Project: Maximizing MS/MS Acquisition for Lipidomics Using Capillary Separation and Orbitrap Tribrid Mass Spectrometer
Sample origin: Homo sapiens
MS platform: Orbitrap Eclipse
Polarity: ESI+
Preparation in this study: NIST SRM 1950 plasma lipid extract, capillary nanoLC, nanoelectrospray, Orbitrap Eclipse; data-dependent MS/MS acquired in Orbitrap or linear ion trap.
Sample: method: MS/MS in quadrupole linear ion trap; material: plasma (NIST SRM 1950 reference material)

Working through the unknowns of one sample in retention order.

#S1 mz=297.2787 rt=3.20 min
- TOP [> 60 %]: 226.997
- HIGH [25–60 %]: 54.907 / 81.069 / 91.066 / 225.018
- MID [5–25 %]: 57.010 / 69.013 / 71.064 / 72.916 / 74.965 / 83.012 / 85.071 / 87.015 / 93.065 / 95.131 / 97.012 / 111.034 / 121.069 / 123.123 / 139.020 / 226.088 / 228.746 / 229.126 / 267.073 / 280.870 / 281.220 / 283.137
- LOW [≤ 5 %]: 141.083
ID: Best ion formula, uncertain: C19H37O2+. Much of the strong signal is not assigned to this ion.

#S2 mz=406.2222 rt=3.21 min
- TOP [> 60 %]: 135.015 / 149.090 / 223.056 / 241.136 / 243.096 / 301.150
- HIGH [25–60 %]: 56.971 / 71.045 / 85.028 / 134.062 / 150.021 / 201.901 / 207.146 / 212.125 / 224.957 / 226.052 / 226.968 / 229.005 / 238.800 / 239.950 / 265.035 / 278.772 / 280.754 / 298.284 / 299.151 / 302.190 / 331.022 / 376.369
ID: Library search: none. No confident formula.

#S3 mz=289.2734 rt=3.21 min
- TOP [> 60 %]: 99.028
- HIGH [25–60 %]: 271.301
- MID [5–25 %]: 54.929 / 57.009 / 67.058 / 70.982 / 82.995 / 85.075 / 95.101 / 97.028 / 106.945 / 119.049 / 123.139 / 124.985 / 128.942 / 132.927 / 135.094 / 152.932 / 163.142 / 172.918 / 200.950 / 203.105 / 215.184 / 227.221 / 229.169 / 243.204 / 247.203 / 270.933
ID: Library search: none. No confident formula.

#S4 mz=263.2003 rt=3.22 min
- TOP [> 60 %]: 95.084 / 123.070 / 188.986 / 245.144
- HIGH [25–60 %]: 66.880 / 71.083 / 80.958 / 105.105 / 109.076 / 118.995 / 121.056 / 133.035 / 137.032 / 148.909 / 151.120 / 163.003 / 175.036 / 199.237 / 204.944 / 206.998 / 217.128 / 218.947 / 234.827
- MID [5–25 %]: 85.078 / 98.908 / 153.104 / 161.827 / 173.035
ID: Best ion formula, uncertain: C17H27O2+. Much of the strong signal is not assigned to this ion.

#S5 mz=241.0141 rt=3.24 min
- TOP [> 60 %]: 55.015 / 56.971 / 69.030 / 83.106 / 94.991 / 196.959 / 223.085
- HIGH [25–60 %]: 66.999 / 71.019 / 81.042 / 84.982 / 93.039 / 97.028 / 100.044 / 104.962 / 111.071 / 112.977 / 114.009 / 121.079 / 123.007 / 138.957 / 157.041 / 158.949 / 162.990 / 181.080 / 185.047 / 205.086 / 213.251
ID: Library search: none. No confident formula.

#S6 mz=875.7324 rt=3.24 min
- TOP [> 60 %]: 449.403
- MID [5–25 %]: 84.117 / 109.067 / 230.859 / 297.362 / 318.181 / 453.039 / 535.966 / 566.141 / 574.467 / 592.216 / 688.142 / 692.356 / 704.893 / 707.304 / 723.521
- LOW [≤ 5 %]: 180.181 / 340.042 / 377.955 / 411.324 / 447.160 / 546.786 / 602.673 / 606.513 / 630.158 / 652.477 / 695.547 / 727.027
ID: Best ion formula, uncertain: C52H100NaO8+. Another ion of the same compound would help confirm this.

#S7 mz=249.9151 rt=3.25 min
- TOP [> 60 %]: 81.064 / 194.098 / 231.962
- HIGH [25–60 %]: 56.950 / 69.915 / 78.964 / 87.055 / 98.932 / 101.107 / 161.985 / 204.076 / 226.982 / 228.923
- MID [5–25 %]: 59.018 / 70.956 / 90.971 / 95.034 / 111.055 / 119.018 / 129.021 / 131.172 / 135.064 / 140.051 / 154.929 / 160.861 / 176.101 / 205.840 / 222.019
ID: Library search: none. No confident formula.

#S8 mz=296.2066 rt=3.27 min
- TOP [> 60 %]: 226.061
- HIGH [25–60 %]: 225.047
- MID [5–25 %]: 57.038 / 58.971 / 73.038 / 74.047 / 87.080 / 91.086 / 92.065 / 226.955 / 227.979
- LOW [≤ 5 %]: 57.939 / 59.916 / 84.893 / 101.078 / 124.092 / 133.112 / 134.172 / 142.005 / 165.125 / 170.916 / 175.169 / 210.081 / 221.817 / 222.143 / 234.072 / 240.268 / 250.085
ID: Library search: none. No confident formula.

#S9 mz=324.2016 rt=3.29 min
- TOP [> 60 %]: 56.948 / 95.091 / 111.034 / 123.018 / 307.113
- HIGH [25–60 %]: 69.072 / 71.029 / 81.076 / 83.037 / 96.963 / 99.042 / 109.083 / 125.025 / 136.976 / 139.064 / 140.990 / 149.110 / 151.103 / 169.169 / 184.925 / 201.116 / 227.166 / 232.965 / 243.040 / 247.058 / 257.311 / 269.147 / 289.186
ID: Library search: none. No confident formula.

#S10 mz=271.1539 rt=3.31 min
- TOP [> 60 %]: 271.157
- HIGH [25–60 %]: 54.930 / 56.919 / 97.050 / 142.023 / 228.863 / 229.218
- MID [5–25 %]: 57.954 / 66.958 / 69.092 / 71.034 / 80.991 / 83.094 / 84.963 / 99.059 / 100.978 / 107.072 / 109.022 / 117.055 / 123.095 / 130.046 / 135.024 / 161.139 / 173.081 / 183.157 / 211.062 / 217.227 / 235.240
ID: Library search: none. No confident formula.

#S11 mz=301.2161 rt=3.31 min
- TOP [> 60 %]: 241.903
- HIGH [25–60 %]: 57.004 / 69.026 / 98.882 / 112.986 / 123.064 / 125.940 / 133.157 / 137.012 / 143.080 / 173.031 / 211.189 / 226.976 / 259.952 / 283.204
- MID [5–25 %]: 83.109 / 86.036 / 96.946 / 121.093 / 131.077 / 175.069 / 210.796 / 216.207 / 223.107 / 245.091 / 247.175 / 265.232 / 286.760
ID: Best ion formula, uncertain: C20H29O2+. Much of the strong signal is not assigned to this ion.

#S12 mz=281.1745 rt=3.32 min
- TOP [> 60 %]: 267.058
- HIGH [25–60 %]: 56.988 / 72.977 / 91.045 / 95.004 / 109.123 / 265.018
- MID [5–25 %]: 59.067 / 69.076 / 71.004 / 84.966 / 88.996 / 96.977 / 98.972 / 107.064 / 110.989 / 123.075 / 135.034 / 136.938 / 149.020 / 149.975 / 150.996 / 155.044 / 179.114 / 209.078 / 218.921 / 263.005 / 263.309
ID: Best ion formula, uncertain: C16H25O4+. Another ion of the same compound would help confirm this. Much of the strong signal is not assigned to this ion.

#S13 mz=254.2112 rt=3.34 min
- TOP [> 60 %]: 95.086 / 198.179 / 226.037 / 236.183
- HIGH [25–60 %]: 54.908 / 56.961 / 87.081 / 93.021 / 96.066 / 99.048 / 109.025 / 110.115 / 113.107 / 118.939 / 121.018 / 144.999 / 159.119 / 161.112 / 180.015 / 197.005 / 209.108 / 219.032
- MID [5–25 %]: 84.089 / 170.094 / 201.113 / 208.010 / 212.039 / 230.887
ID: Best ion formula, uncertain: C15H28NO2+. Much of the strong signal is not assigned to this ion.

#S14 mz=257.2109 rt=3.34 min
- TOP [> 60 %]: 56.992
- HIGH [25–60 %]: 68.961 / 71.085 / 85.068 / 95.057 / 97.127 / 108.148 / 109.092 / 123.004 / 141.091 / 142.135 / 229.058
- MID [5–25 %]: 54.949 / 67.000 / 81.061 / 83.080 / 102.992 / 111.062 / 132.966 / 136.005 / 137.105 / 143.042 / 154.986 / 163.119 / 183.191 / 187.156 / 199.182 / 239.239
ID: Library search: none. No confident formula.

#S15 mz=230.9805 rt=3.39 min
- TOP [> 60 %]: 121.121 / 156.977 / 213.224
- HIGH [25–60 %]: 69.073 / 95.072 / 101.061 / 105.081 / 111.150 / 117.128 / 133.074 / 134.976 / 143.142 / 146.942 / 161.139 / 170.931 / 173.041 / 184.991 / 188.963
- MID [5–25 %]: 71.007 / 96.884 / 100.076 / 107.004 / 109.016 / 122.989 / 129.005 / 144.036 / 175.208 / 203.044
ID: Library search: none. No confident formula.

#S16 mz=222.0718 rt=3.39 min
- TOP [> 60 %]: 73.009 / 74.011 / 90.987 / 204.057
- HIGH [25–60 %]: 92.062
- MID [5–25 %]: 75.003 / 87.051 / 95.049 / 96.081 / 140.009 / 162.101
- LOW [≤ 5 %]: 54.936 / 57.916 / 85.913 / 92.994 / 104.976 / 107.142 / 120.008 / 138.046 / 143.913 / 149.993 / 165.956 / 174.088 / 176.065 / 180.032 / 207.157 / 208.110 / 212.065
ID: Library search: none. No confident formula.

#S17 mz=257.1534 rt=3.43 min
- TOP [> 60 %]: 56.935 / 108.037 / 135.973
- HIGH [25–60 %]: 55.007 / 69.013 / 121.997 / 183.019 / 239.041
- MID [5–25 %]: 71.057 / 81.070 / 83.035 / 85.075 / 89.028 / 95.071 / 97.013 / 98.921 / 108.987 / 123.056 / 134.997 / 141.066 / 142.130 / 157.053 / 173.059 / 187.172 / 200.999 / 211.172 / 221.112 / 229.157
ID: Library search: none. No confident formula. Neutral losses: CO to 229.157.

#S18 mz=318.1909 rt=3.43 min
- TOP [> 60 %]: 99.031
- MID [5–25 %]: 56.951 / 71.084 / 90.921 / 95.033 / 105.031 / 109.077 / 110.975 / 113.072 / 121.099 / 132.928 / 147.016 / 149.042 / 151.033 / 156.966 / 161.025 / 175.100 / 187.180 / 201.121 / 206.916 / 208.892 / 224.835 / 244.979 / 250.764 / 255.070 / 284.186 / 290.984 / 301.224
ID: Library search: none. Candidate ion formulas, none certain: C15H28NO6+ 0.09.

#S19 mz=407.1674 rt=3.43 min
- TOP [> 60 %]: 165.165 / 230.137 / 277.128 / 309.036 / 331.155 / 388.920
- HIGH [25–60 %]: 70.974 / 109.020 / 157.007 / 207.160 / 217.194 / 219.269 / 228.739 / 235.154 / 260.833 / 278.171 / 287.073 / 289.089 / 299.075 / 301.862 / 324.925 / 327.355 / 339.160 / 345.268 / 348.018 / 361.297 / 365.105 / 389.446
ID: Best ion formula, uncertain: C19H28NaO8+.
